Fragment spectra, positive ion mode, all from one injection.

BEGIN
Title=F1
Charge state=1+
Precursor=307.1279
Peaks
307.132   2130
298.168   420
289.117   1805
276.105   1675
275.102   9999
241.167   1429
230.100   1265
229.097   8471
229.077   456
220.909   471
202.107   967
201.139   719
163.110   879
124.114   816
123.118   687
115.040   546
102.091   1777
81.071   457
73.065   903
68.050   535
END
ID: Likely formula C15H18N2O5 ([M+H]+, ion C15H19N2O5+). This scan alone may not settle the call. Elutes at 3.1 min.
Peak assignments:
  307.132 C15H19N2O5+ (precursor)
  289.117 C15H17N2O4+ loss of H2O
  275.102 C14H15N2O4+ loss of CH4O
  229.097 C13H13N2O2+ loss of C2H6O3
  202.107 C9H16NO4+ loss of C6H3NO
  201.139 C13H17N2+ loss of C2H2O5
  102.091 C5H12NO+
  81.071 C6H9+
  73.065 C4H9O+
  68.050 C4H6N+

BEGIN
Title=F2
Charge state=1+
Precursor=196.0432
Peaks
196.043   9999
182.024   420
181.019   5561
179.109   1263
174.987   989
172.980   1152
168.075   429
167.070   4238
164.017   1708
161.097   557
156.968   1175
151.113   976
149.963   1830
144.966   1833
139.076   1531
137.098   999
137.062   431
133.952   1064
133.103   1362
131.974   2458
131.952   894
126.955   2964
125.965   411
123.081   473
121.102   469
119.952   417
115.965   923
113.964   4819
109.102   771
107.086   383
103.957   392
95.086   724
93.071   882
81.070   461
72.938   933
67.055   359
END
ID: Best ion formula, uncertain: C9H10NO2S+. The call may need more than this one scan. Elutes at 3.1 min.

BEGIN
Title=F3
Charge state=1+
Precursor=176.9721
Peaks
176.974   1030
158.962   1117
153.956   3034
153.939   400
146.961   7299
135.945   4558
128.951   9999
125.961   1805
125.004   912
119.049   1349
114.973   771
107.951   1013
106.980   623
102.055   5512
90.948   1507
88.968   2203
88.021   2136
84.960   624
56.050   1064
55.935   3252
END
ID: Reads as inorganic or metal-containing ion. Elutes at 3.1 min.

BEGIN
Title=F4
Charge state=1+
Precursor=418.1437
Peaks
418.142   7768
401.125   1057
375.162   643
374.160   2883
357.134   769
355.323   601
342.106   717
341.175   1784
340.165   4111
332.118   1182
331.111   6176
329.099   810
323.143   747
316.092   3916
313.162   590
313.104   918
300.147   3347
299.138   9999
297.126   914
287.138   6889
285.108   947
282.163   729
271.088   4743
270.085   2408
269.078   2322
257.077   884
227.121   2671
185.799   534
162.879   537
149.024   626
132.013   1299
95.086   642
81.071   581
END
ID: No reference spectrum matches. No confident formula. Low-mass fragments fit 95.086 C7H11+, 81.071 C6H9+. Elutes at 3.1 min.

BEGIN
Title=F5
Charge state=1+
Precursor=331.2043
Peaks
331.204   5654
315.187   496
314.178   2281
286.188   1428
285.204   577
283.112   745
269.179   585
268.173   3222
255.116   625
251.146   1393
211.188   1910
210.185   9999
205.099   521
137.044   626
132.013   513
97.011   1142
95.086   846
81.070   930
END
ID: Best ion formula, uncertain: C16H31N2O3S+. Elutes at 3.1 min.
Peak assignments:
  331.204 C16H31N2O3S+ (precursor)
  314.178 C16H28NO3S+ loss of NH3
  268.173 C15H26NOS+ loss of CH5NO2
  251.146 C15H23OS+ loss of CH8N2O2
  210.185 C13H24NO+ loss of C3H7NO2S
  205.099 C8H17N2O2S+ loss of C8H14O
  97.011 C5H5S+
  95.086 C7H11+
  81.070 C6H9+

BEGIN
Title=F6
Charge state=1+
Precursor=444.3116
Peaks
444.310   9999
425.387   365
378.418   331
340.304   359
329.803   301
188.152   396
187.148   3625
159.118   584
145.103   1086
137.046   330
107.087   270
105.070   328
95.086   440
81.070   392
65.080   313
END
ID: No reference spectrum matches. No confident formula. Low-mass fragments fit 105.070 C8H9+, 95.086 C7H11+, 81.070 C6H9+. Elutes at 3.1 min.

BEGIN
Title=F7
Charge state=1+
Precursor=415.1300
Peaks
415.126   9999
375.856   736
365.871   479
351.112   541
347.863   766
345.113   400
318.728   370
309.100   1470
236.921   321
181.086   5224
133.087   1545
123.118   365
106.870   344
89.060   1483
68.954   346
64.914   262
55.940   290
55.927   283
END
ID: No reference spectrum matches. Tentative formulas, best first: C24H19N2O5+ 0.10. Losses from the precursor: CH2O2 + H2O to 351.112. Low-mass fragments fit 89.060 C4H9O2+. Elutes at 3.1 min.

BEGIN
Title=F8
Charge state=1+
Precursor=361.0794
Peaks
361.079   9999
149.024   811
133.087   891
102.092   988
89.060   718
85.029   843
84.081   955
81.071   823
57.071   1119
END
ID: Ion formula C18H14N2NaO5+; adduct and structure open. Another ion of the same compound would help confirm this. Elutes at 3.1 min.

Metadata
Source: Homo sapiens
Instrument: Q Exactive
Preparation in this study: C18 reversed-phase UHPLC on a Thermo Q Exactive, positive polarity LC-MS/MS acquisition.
Material: blood plasma
Method: C18 RP-UHPLC, positive mode, Q Exactive
Study: ONR HumanStudy
Keywords: Sleep
